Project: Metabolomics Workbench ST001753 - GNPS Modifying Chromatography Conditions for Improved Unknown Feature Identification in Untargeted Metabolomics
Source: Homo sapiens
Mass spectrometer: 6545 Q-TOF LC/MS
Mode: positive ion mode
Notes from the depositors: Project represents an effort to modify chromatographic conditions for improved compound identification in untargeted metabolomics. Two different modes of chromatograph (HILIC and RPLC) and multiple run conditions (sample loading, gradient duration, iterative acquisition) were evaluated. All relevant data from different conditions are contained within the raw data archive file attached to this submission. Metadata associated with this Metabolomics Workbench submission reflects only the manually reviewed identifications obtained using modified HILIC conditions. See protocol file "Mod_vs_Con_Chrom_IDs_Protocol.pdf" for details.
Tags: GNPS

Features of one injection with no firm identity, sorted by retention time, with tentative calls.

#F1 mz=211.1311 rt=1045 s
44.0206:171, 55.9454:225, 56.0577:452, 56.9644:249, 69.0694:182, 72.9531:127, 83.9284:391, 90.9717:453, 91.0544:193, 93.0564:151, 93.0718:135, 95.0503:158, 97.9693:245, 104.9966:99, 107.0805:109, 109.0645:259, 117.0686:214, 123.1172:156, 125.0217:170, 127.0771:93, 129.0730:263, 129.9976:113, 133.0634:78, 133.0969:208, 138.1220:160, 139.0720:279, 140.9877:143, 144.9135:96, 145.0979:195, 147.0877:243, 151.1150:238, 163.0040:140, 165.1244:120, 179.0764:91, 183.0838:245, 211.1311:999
Precursor loses CH2O2 to 165.1244. Fragments with one fitting formula: 109.0645 C7H9O+, 91.0544 C7H7+, 69.0694 C5H9+. Often a marker: 91.0544 (benzyl or tropylium); isomers are possible.

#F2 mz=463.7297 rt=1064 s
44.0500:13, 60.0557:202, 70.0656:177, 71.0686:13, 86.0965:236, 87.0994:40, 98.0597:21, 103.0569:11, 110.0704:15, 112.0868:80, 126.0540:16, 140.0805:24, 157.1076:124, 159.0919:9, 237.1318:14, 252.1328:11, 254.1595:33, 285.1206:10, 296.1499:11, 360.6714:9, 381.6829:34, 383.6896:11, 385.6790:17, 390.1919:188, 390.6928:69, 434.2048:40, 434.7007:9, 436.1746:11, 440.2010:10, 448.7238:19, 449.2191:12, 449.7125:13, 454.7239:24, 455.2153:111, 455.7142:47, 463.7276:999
Fragments with one fitting formula: 157.1076 C6H13N4O+, 110.0704 C5H8N3+, 98.0597 C5H8NO+, 86.0965 C5H12N+, 70.0656 C4H8N+, 44.0500 C2H6N+. Often a marker: 86.0965 (leucine or isoleucine immonium), 70.0656 (proline immonium); isomers are possible.

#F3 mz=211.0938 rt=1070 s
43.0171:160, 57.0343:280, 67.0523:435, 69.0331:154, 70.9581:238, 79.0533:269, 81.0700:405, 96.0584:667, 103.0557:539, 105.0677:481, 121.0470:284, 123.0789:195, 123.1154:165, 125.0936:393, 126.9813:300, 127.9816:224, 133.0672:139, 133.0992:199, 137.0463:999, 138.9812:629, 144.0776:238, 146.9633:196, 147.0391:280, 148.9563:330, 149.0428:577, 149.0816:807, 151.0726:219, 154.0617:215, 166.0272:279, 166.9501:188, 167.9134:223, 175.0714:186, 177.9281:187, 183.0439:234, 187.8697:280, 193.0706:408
Precursor loses 2 H2O to 175.0714, C2H4O2 to 151.0726, C3H2O3 to 125.0936. Fragments with one fitting formula: 81.0700 C6H9+, 79.0533 C6H7+, 43.0171 C2H3O+.

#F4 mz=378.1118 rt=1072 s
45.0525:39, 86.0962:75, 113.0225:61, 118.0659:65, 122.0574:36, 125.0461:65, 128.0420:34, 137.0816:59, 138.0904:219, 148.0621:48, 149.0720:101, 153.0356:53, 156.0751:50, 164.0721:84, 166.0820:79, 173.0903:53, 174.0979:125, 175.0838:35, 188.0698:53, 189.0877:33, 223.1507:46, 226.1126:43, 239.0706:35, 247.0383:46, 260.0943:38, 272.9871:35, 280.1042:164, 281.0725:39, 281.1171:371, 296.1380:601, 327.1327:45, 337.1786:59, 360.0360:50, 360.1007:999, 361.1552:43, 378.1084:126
Ion formula probably C17H20N3O5S+. Confidence 0.59.
Possible structures for C17H19N3O5S [M+H]+ (probability): COc1ccc2nc(S(=O)(=O)Cc3ncc(CO)c(OC)c3C)[nH]c2c1 44%; none of these 56%
Peaks: 86.0962 = C5H12N+; 113.0225 = C5H5O3+; 138.0904 = C8H12NO+; 166.0820 = C4H12N3O4+; 188.0698 = C11H10NO2+ loss of C6H10N2O3S; 280.1042 = C13H16N2O5+•; 296.1380 = C17H18N3O2+ loss of H2O3S; 360.1007 = C17H18N3O4S+ loss of H2O; 378.1084 = C17H20N3O5S+ precursor

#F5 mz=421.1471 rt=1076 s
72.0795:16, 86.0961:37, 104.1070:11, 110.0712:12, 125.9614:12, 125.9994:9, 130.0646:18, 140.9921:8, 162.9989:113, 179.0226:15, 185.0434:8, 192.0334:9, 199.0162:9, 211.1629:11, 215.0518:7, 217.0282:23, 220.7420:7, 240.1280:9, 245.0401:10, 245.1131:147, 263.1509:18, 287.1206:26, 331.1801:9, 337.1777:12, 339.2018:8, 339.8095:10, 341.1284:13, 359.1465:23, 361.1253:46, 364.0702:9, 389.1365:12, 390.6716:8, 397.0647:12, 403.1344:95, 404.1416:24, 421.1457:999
Precursor loses H2O to 403.1344, C2H4O2 to 361.1253, C6H8O6 to 245.1131. Fragments with one fitting formula: 130.0646 C9H8N+, 104.1070 C5H14NO+, 86.0961 C5H12N+. Often a marker: 86.0961 (leucine or isoleucine immonium); isomers are possible. Tentative formulas, best first: C17H29N2O6S2+ 0.13.

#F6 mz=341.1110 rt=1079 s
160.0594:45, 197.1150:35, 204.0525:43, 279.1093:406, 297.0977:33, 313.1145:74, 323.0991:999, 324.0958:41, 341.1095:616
Ion formula probably C16H18N2NaO5+. Confidence 0.66.
Peaks: 160.0594 = C6H10NO4+ loss of C10H8NNaO; 279.1093 = C15H16N2NaO2+ loss of CH2O3; 313.1145 = C15H18N2NaO4+ loss of CO; 323.0991 = C16H16N2NaO4+ loss of H2O; 341.1095 = C16H18N2NaO5+ precursor

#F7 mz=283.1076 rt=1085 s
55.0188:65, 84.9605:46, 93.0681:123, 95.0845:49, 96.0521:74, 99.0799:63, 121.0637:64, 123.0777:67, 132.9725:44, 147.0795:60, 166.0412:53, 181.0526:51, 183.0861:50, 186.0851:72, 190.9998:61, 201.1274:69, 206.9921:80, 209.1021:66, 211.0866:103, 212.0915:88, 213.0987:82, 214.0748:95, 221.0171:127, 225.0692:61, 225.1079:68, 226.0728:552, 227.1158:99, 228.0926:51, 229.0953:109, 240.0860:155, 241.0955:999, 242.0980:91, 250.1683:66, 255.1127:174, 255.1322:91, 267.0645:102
C16H15N2O3+; most likely C16H14N2O3 as [M+H]+. No structure assigned. Confidence 0.86.
Peaks: 121.0637 = C8H9O+ loss of C8H6N2O2; 147.0795 = C10H11O+ loss of C6H4N2O2; 211.0866 = C13H11N2O+ loss of C3H4O2; 226.0728 = C13H10N2O2+•; 241.0955 = C14H13N2O2+ loss of C2H2O; 255.1127 = C15H15N2O2+ loss of CO

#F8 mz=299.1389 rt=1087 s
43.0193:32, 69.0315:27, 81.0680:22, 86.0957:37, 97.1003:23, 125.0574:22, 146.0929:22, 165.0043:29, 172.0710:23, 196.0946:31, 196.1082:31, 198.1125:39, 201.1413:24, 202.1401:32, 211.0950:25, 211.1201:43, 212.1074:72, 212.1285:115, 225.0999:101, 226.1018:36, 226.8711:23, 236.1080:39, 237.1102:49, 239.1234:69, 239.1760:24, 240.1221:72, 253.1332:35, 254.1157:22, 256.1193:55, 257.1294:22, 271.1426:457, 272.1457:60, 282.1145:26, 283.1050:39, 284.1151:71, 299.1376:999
Ion formula probably C17H19N2O3+. Confidence 0.83.
Peaks: 86.0957 = C5H12N+; 97.1003 = C7H13+; 212.1074 = C14H14NO+ loss of C3H5NO2; 253.1332 = C16H17N2O+ loss of CH2O2; 254.1157 = C16H16NO2+ loss of CH3NO; 256.1193 = C15H16N2O2+•; 271.1426 = C16H19N2O2+ loss of CO; 284.1151 = C16H16N2O3+•; 299.1376 = C17H19N2O3+ precursor

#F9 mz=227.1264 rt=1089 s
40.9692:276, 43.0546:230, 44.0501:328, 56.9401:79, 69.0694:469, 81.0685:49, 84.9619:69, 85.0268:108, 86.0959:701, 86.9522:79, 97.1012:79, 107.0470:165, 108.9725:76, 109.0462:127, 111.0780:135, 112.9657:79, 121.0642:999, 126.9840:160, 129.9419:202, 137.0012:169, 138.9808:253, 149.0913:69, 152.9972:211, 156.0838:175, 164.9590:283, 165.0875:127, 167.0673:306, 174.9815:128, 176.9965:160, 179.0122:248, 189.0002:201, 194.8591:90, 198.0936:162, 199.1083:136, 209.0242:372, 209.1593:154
Fragments with one fitting formula: 97.1012 C7H13+, 86.0959 C5H12N+, 69.0694 C5H9+, 44.0501 C2H6N+, 43.0546 C3H7+. Often a marker: 86.0959 (leucine or isoleucine immonium); isomers are possible.

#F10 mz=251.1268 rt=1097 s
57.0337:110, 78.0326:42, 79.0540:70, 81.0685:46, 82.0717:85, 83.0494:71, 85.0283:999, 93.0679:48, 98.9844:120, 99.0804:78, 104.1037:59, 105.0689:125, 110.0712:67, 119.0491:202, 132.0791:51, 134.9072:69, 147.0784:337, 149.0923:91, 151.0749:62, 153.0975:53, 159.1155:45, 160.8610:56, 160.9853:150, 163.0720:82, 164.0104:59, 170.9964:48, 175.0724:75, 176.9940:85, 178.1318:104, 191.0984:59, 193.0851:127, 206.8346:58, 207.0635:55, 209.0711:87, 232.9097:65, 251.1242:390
Ion formula probably C12H20NaO4+. The call may need more than this one scan. Confidence 0.62.
Peaks: 57.0337 = C3H5O+ loss of C9H15NaO3; 79.0540 = C6H7+ loss of C6H13NaO4; 83.0494 = C5H7O+ loss of C7H13NaO3; 85.0283 = C4H5O2+ loss of C8H15NaO2; 99.0804 = C6H11O+ loss of C6H9NaO3; 105.0689 = C8H9+ loss of C4H11NaO4; 119.0491 = C8H7O+ loss of C4H13NaO3; 147.0784 = C8H12NaO+ loss of C4H8O3; 151.0749 = C9H11O2+ loss of C3H9NaO2; 159.1155 = C12H15+ loss of H5NaO4; 163.0720 = C8H12NaO2+ loss of C4H8O2; 175.0724 = C9H12NaO2+ loss of C3H8O2; 251.1242 = C12H20NaO4+ precursor

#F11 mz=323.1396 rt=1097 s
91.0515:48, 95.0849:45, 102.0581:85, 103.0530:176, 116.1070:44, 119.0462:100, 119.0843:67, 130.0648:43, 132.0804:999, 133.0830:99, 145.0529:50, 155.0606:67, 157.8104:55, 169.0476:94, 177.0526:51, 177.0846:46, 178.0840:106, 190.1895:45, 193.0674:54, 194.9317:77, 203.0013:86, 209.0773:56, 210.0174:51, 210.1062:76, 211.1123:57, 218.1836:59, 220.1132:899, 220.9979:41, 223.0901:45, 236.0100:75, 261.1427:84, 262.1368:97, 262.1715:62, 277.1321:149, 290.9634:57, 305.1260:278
Ion formula probably C19H19N2O3+.

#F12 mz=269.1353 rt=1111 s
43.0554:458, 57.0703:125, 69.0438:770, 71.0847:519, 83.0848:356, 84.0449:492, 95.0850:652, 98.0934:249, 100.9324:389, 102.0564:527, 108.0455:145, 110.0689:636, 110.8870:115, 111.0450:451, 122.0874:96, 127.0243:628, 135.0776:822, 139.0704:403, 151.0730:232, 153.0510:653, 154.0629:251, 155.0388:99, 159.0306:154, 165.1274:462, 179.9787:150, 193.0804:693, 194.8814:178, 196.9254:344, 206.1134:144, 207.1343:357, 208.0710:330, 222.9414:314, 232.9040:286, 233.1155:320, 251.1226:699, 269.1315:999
Fragments with one fitting formula: 95.0850 C7H11+, 83.0848 C6H11+, 71.0847 C5H11+, 69.0438 C3H5N2+, 57.0703 C4H9+.

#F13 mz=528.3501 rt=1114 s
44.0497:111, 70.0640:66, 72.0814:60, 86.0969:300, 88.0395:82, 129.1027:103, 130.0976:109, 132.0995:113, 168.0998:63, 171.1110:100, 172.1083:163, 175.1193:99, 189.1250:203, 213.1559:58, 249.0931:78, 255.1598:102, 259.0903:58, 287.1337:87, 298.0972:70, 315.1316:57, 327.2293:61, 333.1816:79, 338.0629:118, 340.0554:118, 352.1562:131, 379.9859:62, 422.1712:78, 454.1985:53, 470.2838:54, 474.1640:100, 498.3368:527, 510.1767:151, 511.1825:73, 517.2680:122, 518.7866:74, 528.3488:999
Precursor loses CH2O to 498.3368. Fragments with one fitting formula: 129.1027 C6H13N2O+, 88.0395 C3H6NO2+, 86.0969 C5H12N+, 44.0497 C2H6N+. Often a marker: 86.0969 (leucine or isoleucine immonium); isomers are possible.

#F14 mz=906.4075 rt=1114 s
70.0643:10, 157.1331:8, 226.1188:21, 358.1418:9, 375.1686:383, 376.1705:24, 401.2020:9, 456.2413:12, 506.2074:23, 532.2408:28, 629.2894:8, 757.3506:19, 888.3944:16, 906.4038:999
Tentatively CSCCC(NC(=O)C(CCC(N)=O)NC(=O)C1CCCN1C(=O)C(CCSC)NC(=O)C(CC(=O)O)NC(=O)C(NC(=O)C(CC(C)C)NC(=O)C(C)N)C(C)O)C(=O)O or a related isomer (C37H63N9O13S2, [M+H]+). Likely class: Polypeptides. Confidence 0.51.
Possible structures for C37H63N9O13S2 [M+H]+ (probability): CSCCC(NC(=O)C(CCC(N)=O)NC(=O)C1CCCN1C(=O)C(CCSC)NC(=O)C(CC(=O)O)NC(=O)C(NC(=O)C(CC(C)C)NC(=O)C(C)N)C(C)O)C(=O)O 38%; none of these 62%
Peaks: 888.3944 = C37H62N9O12S2+ loss of H2O; 906.4038 = C37H64N9O13S2+ precursor

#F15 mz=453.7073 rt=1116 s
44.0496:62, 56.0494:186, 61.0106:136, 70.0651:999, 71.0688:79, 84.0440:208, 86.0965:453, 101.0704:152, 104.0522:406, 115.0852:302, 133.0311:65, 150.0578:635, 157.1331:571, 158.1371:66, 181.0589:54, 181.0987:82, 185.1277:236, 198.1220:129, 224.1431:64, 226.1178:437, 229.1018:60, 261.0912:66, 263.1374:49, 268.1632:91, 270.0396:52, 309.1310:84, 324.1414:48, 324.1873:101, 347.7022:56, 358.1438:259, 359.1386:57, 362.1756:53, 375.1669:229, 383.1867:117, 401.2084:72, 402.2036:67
Fragments with one fitting formula: 157.1331 C8H17N2O+, 101.0704 C4H9N2O+, 86.0965 C5H12N+, 84.0440 C4H6NO+, 70.0651 C4H8N+, 56.0494 C3H6N+, 44.0496 C2H6N+. Often a marker: 86.0965 (leucine or isoleucine immonium), 84.0440 (glutamate or glutamine fragment), 70.0651 (proline immonium); isomers are possible.

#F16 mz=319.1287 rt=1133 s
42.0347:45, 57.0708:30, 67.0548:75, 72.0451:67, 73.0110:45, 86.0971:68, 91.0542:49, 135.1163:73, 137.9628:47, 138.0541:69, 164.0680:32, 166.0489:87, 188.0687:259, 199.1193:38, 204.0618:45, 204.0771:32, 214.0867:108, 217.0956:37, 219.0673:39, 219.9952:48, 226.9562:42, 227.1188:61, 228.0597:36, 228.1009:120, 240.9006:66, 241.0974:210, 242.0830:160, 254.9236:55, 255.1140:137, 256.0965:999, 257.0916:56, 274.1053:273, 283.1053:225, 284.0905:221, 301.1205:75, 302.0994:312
Ion formula probably C16H19N2O5+. Confidence 0.79.
Peaks: 42.0347 = C2H4N+; 67.0548 = C5H7+; 72.0451 = C3H6NO+; 86.0971 = C5H12N+; 91.0542 = C7H7+; 135.1163 = C10H15+ loss of C6H4N2O5; 138.0541 = C7H8NO2+ loss of C9H11NO3; 166.0489 = C8H8NO3+ loss of C8H11NO2; 214.0867 = C13H12NO2+ loss of C3H7NO3; 228.1009 = C14H14NO2+ loss of C2H5NO3; 241.0974 = C14H13N2O2+ loss of C2H6O3; 256.0965 = C15H14NO3+ loss of CH5NO2; 257.0916 = C14H13N2O3+ loss of C2H6O2; 284.0905 = C16H14NO4+ loss of H2O + NH3
